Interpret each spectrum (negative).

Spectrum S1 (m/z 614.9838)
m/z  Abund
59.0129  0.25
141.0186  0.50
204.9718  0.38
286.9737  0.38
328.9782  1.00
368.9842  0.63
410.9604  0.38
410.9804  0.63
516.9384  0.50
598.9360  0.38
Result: Reads as inorganic or metal-containing ion. Retention time: 5.5 min.

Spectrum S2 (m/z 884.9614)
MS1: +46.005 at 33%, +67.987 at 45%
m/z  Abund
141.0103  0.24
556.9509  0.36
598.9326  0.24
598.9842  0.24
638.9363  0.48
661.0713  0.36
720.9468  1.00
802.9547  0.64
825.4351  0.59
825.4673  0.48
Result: Unknown. Retention time: 5.5 min.

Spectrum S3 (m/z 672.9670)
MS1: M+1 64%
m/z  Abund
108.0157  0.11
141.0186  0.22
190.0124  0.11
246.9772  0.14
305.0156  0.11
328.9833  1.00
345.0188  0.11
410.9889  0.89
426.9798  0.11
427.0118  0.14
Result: Likely salt cluster ion: C12H20N2O19Na6K-. A better scan would help confirm this. Retention time: 5.5 min.

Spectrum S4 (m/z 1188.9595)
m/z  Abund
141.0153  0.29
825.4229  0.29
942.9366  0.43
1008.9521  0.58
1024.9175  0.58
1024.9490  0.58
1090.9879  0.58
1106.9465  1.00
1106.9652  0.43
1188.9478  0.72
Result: Precursor loses H3PO4 to 1090.9879. Retention time: 5.5 min.

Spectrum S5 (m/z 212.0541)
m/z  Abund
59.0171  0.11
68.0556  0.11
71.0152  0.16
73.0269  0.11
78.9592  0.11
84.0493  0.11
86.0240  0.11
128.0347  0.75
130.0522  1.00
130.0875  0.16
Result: Low-mass fragments fit 86.0240 C3H4NO2-, 71.0152 C3H3O2-. Retention time: 5.5 min.

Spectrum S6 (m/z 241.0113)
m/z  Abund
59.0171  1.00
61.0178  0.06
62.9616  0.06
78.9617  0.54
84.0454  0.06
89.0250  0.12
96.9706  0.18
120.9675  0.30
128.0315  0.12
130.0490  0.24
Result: Low-mass fragments fit 89.0250 C3H5O3-. Retention time: 5.5 min.

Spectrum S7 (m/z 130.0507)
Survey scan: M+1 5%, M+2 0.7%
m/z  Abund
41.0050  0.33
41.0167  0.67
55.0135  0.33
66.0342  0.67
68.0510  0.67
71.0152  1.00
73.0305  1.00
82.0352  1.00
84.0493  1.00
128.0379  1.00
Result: Composition C5H8NO3-; not identified further. A better scan would help confirm this. Some main peaks are unassigned, so the spectrum may be mixed. Retention time: 5.5 min.

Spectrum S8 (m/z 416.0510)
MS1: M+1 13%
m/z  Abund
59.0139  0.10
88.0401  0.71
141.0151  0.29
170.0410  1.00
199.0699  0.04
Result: Low-mass fragments fit 88.0401 C3H6NO2-, 59.0139 C2H3O2-. Retention time: 5.5 min.

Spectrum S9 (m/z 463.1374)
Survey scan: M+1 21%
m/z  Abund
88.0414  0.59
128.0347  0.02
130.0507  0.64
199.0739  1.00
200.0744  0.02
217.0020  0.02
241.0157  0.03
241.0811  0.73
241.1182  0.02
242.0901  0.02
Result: Low-mass fragments fit 130.0507 C5H8NO3-, 88.0414 C3H6NO2-. Tentative formulas, best first: C21H23N2O10- (92% of fragment height). Retention time: 5.5 min.

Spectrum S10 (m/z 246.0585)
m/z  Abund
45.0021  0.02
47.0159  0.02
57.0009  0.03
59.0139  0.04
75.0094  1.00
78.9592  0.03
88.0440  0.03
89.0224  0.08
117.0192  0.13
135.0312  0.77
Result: Low-mass fragments fit 75.0094 C2H3O3-. Tentative formulas, best first: C10H13FNO3S- (77% of fragment height). Retention time: 5.5 min.

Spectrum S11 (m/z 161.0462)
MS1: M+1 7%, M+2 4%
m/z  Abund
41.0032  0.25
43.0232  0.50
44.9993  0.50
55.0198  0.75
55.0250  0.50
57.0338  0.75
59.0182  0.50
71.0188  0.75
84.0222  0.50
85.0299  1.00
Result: Ion C6H9O5-, likely [M-H]- of C6H10O5; structure open. A better scan would help confirm this. Retention time: 5.6 min.
Ranked candidates for C6H10O5 [M-H]-: 1,6-anhydro-b-glucose, OC1C2COC(O2)C(O)C1O (30%) | 2,3,3a,4,6,6a-hexahydrofuro[3,4-b]furan-2,3,6-triol, OC1OC2C(O)OCC2C1O (5%) | 2,3,3a,5,6,6a-hexahydrofuro[3,2-b]furan-3,5,6-triol, OC1COC2C(O)C(O)OC12 (3%) | other (62%)
Peaks: 41.0032: C2HO- | 44.9993: CHO2- | 55.0198: C3H3O- | 57.0338: C3H5O- | 85.0299: C4H5O2-

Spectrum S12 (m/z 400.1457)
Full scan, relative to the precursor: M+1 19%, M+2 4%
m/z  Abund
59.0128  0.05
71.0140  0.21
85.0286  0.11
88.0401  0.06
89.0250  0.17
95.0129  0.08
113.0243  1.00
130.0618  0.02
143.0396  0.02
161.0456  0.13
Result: Tentative formulas, best first: C14H26NO12- (93% of fragment height). Under C14H26NO12-: fragment formulas: 161.0456 C6H9O5-, 113.0243 C5H5O3-, 95.0129 C5H3O2-, 89.0250 C3H5O3-, 88.0401 C3H6NO2-, 85.0286 C4H5O2-, 71.0140 C3H3O2-, 59.0128 C2H3O2-. Retention time: 5.6 min.

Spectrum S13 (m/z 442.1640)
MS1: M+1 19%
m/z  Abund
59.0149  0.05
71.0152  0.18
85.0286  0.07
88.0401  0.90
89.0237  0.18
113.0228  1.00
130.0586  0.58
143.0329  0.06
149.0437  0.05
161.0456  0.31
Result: Low-mass fragments fit 89.0237 C3H5O3-, 88.0401 C3H6NO2-, 71.0152 C3H3O2-, 59.0149 C2H3O2-. Possible markers: 89.0237 (lactate). Retention time: 5.6 min.

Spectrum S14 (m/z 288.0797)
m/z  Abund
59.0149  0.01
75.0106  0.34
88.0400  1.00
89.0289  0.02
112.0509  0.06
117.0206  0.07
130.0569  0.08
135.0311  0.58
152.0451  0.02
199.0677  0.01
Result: Low-mass fragments fit 112.0509 C4H6N3O-, 88.0400 C3H6NO2-. Retention time: 5.6 min.

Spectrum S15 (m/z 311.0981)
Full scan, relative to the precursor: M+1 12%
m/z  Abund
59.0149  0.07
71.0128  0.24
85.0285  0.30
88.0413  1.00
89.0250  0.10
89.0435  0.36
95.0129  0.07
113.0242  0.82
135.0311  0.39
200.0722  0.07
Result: Composition C11H19O10-; not identified further. Retention time: 5.6 min.
Ranked candidates: OCC1OC(OC2C(O)C2CO)C(O)C(O)C1O as [M+HCOO]- (10%) | Vicianose, OC1COC(OCC2OC(O)C(O)C(O)C2O)C(O)C1O as [M-H]- (4%) | Arabino-galactose, OCC1OC(O)C(O)C(OC2OCC(O)C(O)C2O)C1O as [M-H]- (4%) | other (82%)
Peaks: 59.0149: C2H3O2- | 71.0128: C3H3O2- | 85.0285: C4H5O2- | 89.0250: C3H5O3- | 95.0129: C5H3O2- | 113.0242: C5H5O3- | 135.0311: C4H7O5-

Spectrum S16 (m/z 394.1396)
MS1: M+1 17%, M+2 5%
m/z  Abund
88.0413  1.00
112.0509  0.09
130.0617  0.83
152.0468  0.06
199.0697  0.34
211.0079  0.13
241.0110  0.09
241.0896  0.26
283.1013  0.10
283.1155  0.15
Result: Low-mass fragments fit 112.0509 C4H6N3O-, 88.0413 C3H6NO2-. Tentative formulas, best first: C13H24N5O7S- (94% of fragment height). Retention time: 5.6 min.

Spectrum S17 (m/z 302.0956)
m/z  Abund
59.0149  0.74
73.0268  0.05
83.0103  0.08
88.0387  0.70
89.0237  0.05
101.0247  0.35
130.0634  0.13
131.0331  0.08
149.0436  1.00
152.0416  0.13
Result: Low-mass fragments fit 101.0247 C4H5O3-, 89.0237 C3H5O3-, 59.0149 C2H3O2-. Retention time: 5.6 min.

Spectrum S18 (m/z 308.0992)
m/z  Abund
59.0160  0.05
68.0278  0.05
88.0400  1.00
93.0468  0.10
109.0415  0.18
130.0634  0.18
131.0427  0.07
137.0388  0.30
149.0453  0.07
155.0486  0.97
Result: Low-mass fragments fit 88.0400 C3H6NO2-. Retention time: 5.6 min.

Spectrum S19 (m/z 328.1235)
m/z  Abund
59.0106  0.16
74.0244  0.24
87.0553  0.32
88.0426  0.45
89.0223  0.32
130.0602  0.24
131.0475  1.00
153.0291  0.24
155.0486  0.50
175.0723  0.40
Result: Low-mass fragments fit 87.0553 C3H7N2O-, 74.0244 C2H4NO2-. Possible markers: 74.0244 (glycinate). Retention time: 5.6 min.

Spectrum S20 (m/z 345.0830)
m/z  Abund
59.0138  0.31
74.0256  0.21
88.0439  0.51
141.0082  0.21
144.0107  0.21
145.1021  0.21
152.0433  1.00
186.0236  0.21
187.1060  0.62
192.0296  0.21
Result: Low-mass fragments fit 145.1021 C11H13-, 74.0256 C2H4NO2-, 59.0138 C2H3O2-. Possible markers: 74.0256 (glycinate). Retention time: 5.6 min.

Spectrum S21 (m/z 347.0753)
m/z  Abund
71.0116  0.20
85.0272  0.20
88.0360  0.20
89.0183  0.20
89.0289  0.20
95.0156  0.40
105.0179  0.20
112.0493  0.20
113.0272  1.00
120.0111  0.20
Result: Best ion formula, uncertain: C11H20ClO10-. This ion alone may not settle the call. Some main peaks are unassigned, so the spectrum may be mixed. Retention time: 5.6 min.

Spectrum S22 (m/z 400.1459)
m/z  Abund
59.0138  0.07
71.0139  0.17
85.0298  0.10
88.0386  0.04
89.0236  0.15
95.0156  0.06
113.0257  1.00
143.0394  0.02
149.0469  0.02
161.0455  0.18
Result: Low-mass fragments fit 113.0257 C5H5O3-, 89.0236 C3H5O3-, 85.0298 C4H5O2-, 71.0139 C3H3O2-, 59.0138 C2H3O2-. Possible markers: 113.0257 (hexuronic acid or hexose fragment). Retention time: 5.6 min.

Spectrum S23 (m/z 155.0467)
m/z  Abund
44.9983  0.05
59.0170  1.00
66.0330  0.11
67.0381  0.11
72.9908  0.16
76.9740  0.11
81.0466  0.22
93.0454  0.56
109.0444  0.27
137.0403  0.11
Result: Composition C6H7N2O3-; not identified further. Some main peaks are unassigned, so the spectrum may be mixed. Retention time: 5.6 min.

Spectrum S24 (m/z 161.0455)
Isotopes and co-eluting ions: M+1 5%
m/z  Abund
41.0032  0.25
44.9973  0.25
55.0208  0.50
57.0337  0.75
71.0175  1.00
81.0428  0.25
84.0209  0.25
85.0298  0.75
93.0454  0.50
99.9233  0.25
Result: Ion C6H9O5-, likely [M-H]- of C6H10O5; structure open. Some main peaks are unassigned, so the spectrum may be mixed. Retention time: 5.6 min.

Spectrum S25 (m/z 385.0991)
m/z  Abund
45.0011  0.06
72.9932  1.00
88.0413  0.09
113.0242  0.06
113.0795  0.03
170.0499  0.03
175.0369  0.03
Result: Low-mass fragments fit 113.0242 C5H5O3-, 88.0413 C3H6NO2-, 72.9932 C2HO3-. Retention time: 5.6 min.

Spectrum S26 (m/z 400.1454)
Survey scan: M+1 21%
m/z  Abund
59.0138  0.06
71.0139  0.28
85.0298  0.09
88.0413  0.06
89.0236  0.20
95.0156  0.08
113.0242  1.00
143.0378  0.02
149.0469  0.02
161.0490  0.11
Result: Low-mass fragments fit 113.0242 C5H5O3-, 89.0236 C3H5O3-, 88.0413 C3H6NO2-, 85.0298 C4H5O2-, 71.0139 C3H3O2-, 59.0138 C2H3O2-. Possible markers: 113.0242 (hexuronic acid or hexose fragment), 89.0236 (lactate). Retention time: 5.6 min.

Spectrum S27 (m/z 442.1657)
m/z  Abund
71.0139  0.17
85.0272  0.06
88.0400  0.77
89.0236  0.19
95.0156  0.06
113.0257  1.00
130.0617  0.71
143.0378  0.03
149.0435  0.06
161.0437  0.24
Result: Low-mass fragments fit 113.0257 C5H5O3-, 89.0236 C3H5O3-, 88.0400 C3H6NO2-, 71.0139 C3H3O2-. Possible markers: 113.0257 (hexuronic acid or hexose fragment), 89.0236 (lactate). Tentative formulas, best first: C19H28N3O7S- (98% of fragment height). Retention time: 5.6 min.

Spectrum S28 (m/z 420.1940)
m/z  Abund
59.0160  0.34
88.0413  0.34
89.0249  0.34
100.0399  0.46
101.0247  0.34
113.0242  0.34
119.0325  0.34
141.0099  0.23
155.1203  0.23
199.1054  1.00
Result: Low-mass fragments fit 155.1203 C8H15N2O-, 113.0242 C5H5O3-, 101.0247 C4H5O3-, 89.0249 C3H5O3-, 88.0413 C3H6NO2-. Possible markers: 113.0242 (hexuronic acid or hexose fragment), 89.0249 (lactate). Retention time: 5.6 min.

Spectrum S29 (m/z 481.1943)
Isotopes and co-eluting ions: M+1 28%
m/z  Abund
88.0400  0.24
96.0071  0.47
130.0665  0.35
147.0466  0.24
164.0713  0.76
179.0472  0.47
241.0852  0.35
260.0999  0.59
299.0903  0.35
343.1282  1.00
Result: Low-mass fragments fit 130.0665 C9H8N-, 88.0400 C3H6NO2-. Retention time: 5.6 min.

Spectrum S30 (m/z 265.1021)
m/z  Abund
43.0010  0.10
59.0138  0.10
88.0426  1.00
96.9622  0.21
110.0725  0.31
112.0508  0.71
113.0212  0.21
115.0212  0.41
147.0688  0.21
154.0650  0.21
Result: Low-mass fragments fit 112.0508 C4H6N3O-, 59.0138 C2H3O2-. Retention time: 5.6 min.

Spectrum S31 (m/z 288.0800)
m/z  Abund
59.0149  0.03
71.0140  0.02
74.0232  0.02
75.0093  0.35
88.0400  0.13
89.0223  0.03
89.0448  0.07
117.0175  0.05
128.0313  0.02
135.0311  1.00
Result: Low-mass fragments fit 88.0400 C3H6NO2-, 75.0093 C2H3O3-. Retention time: 5.6 min.

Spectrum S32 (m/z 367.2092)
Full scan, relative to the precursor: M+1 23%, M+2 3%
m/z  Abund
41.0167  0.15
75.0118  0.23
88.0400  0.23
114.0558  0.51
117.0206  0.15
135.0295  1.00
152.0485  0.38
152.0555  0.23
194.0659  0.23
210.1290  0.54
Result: Ion C16H27N6O4-, likely [M-H]- of C16H28N6O4; structure open. Retention time: 5.6 min.
Ranked candidates for C16H28N6O4 [M-H]-: H-arg-pro-pro-oh sulfate salt, NC(N)=NCCCC(N)C(=O)N1CCCC1C(=O)N1CCCC1C(=O)O (40%) | Pro-Arg-Pro, N=C(N)NCCCC(NC(=O)C1CCCN1)C(=O)N1CCCC1C(=O)O (11%) | other (49%)
Peaks: 88.0400: C3H6NO2- | 114.0558: C5H8NO2-

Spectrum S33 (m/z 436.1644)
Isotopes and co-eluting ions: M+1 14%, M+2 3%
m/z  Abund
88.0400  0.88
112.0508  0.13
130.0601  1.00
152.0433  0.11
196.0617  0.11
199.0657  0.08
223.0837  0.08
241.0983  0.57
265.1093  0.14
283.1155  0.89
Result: Low-mass fragments fit 112.0508 C4H6N3O-, 88.0400 C3H6NO2-. Retention time: 5.7 min.

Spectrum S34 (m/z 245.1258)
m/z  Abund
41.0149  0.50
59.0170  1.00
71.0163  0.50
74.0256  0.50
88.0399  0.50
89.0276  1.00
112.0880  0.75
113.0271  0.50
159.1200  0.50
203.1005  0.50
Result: Best ion formula, uncertain: C9H17N4O4-. A better scan would help confirm this. Retention time: 5.7 min.

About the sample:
Organism: Homo sapiens
MS platform: ABI Sciex 6600 TripleTOF
Study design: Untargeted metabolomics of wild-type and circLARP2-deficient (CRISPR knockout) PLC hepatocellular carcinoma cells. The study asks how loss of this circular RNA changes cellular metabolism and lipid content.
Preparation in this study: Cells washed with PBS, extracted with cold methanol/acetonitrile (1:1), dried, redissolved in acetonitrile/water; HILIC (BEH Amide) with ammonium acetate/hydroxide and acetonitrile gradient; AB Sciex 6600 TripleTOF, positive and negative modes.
Sample metadata: genotype: wild type; material: Cultured cells; strain: PLC/PRF/5 (PLC) hepatocellular carcinoma cell line; chromatography: HILIC; ACQUITY UPLC BEH Amide (100 x 2.1mm,1.7um)
Dataset: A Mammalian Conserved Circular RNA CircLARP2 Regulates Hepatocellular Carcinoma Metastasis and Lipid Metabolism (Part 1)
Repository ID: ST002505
